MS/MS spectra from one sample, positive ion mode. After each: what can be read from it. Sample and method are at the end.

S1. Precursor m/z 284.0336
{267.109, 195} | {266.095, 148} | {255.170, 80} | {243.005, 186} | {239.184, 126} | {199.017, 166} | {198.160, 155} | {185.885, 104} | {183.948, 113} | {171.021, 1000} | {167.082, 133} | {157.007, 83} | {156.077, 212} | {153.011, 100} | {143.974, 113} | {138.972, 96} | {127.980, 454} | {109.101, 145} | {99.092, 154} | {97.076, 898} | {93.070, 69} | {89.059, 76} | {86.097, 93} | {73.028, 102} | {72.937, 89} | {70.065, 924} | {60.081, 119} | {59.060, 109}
Small ions: 93.070 C7H9+, 73.028 C3H5O2+, 70.065 C4H8N+, 60.081 C3H10N+, 59.060 C2H7N2+. Often a marker: 70.065 (proline immonium); isomers are possible. No formula scored well. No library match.

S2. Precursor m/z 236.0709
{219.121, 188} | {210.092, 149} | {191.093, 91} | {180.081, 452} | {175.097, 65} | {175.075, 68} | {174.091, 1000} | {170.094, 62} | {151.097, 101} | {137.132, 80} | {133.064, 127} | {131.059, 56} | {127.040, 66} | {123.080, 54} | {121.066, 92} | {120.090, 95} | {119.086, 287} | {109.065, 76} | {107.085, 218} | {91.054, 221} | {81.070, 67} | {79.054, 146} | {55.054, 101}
Small ions: 81.070 C6H9+, 79.054 C6H7+, 55.054 C4H7+. No formula scored well. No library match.

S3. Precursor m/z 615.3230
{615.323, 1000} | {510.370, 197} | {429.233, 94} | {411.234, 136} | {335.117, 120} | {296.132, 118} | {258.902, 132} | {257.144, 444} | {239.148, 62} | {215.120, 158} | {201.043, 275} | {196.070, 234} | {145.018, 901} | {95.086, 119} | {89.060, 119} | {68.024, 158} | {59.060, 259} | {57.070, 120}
Small ions: 95.086 C7H11+, 89.060 C4H9O2+, 68.024 C2H2N3+, 59.060 C2H7N2+, 57.070 C4H9+. No formula scored well. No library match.

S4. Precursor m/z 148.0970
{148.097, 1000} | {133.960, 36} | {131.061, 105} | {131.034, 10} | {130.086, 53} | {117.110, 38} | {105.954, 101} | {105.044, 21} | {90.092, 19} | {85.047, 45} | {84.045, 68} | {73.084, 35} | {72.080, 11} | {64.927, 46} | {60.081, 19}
The ion is C6H14NO3+.

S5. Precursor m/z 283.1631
{267.015, 299} | {166.084, 1000} (C7H13NNaO2+) | {151.075, 109} (C9H11O2+) | {150.078, 175} | {140.090, 99} | {140.068, 500} (C5H11NNaO2+) | {135.117, 107} (C10H15+) | {133.086, 49} (C6H13O3+) | {96.078, 127} (C4H11NNa+) | {89.060, 91} (C4H9O2+)
Best ion formula, uncertain: C12H24N2NaO4+. Estimated probability 0.72.

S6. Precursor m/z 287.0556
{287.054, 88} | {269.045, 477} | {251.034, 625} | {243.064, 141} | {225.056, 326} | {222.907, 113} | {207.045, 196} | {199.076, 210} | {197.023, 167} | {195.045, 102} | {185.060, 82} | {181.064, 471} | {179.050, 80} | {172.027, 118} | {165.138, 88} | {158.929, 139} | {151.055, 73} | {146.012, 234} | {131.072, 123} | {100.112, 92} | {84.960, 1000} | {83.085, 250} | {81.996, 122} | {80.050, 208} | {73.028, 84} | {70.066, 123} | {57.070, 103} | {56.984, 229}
Losses from the precursor: H2O to 269.045, 2 H2O to 251.034, CO2 to 243.064. Small ions: 83.085 C6H11+, 80.050 C5H6N+, 73.028 C3H5O2+, 57.070 C4H9+. No formula scored well. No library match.

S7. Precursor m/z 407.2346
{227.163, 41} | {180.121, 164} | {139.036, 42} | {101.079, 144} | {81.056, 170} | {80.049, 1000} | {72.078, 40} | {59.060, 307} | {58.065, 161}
Small ions: 80.049 C5H6N+, 59.060 C2H7N2+, 58.065 C3H8N+. No formula scored well. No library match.

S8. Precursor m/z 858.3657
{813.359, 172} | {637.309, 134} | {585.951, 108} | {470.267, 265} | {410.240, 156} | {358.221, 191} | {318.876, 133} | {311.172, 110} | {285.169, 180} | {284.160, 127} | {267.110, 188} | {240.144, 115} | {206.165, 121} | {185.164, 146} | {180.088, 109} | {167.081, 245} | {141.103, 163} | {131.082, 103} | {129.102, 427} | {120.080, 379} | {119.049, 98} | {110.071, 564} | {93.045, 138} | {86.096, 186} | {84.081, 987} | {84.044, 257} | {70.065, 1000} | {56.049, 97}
Small ions: 131.082 C5H11N2O2+, 129.102 C6H13N2O+, 120.080 C8H10N+, 110.071 C5H8N3+, 93.045 C5H5N2+, 86.096 C5H12N+, 84.081 C5H10N+, 84.044 C4H6NO+, 70.065 C4H8N+, 56.049 C3H6N+. Often a marker: 120.080 (phenylalanine immonium), 110.071 (histidine immonium), 86.096 (leucine or isoleucine immonium); isomers are possible. No formula scored well. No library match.

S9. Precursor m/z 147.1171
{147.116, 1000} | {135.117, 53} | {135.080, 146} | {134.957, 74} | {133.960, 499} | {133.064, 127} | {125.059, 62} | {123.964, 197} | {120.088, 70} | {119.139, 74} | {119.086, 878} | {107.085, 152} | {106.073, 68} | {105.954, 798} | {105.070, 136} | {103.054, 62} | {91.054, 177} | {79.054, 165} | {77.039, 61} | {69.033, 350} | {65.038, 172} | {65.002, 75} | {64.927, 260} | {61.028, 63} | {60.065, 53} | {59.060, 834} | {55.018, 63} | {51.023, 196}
Best ion formula, uncertain: C11H15+.

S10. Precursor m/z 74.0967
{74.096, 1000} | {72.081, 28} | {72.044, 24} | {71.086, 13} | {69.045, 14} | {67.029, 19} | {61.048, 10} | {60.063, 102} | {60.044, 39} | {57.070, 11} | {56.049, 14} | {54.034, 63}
Best ion formula, uncertain: C4H12N+.

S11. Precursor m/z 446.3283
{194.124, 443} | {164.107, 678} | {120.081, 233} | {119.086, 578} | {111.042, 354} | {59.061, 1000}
Small ions: 164.107 C10H14NO+, 120.081 C8H10N+, 59.061 C2H7N2+. Often a marker: 120.081 (phenylalanine immonium); isomers are possible. No formula scored well. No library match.

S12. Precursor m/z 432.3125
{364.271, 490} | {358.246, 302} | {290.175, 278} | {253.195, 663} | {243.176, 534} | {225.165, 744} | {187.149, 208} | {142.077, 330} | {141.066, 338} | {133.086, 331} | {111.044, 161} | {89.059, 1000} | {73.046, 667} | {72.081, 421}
Small ions: 141.066 C6H9N2O2+, 133.086 C6H13O3+, 111.044 C6H7O2+, 89.059 C4H9O2+, 72.081 C4H10N+. Often a marker: 133.086 (polyethylene glycol unit), 89.059 (polyethylene glycol unit); isomers are possible. No formula scored well. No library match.

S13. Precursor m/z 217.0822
{199.097, 147} | {189.086, 494} (C7H13N2O4+ (CO lost)) | {146.018, 94} | {143.082, 57} (C6H11N2O2+ (C2H2O3 lost)) | {102.055, 1000} (C4H8NO2+) | {74.096, 137} | {73.076, 45} (C3H9N2+) | {56.049, 52} (C3H6N+) | {53.020, 243}
Ion C8H13N2O5+, likely [M+H]+ of C8H12N2O5; structure open. Estimated probability 0.81.
Possible structures (probability): 2-[4-(carboxymethyl)-3-oxopiperazin-1-yl]acetic acid, O=C(O)CN1CCN(CC(=O)O)C(=O)C1 as [M+H]+ 0.21 | Ethylenediaminetriacetic acid, O=C(O)CNCCN(CC(=O)O)CC(=O)O as [M+H-H2O]+ 0.11 | other 0.68

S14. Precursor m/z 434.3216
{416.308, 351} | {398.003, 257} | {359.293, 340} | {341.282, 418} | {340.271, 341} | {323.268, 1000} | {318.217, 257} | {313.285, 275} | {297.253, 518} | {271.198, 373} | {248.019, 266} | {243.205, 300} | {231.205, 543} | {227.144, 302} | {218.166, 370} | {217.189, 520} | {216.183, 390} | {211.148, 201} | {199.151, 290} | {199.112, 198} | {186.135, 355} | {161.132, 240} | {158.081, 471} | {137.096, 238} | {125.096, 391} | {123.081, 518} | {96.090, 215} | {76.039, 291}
Small ions: 161.132 C12H17+, 158.081 C7H12NO3+, 137.096 C9H13O+, 123.081 C8H11O+, 76.039 C2H6NO2+. No formula scored well. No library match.

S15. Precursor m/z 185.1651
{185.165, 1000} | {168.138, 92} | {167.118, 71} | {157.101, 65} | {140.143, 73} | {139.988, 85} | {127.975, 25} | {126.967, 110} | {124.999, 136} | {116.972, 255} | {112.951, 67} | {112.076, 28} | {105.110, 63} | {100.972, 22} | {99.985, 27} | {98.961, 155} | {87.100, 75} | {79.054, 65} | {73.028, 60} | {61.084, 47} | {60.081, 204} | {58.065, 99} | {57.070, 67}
Losses from the precursor: NH3 to 168.138, CH3NO to 140.143. Small ions: 168.138 C10H18NO+, 140.143 C9H18N+, 112.076 C6H10NO+, 60.081 C3H10N+, 58.065 C3H8N+, 57.070 C4H9+. No formula scored well. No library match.

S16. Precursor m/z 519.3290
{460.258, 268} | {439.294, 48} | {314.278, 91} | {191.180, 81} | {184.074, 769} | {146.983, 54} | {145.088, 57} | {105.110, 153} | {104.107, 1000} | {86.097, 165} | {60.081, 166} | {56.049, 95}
Small ions: 104.107 C5H14NO+, 86.097 C5H12N+, 60.081 C3H10N+, 56.049 C3H6N+. Often a marker: 104.107 (choline); isomers are possible. No formula scored well. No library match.

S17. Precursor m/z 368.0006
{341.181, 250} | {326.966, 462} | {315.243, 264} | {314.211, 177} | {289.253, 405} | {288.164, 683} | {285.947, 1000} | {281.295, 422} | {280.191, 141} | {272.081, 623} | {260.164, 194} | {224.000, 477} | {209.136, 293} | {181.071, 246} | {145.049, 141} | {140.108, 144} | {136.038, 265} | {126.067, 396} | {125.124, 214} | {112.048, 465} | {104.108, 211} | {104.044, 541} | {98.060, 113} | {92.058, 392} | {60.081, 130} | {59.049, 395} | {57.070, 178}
Small ions: 98.060 C5H8NO+, 60.081 C3H10N+, 59.049 C3H7O+, 57.070 C4H9+. No formula scored well. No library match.

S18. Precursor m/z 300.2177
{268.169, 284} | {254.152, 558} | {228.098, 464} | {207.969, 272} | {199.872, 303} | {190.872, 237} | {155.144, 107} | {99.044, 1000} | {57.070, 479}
Best ion formula, uncertain: C16H30NO4+.

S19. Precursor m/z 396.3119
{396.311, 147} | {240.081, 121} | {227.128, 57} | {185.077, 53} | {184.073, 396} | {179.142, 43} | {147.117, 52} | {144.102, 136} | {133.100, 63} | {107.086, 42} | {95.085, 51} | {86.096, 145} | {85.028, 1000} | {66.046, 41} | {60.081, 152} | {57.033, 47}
Small ions: 147.117 C11H15+, 95.085 C7H11+, 86.096 C5H12N+, 85.028 C4H5O2+, 60.081 C3H10N+. Often a marker: 85.028 (the acylcarnitine marker); isomers are possible. No formula scored well. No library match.
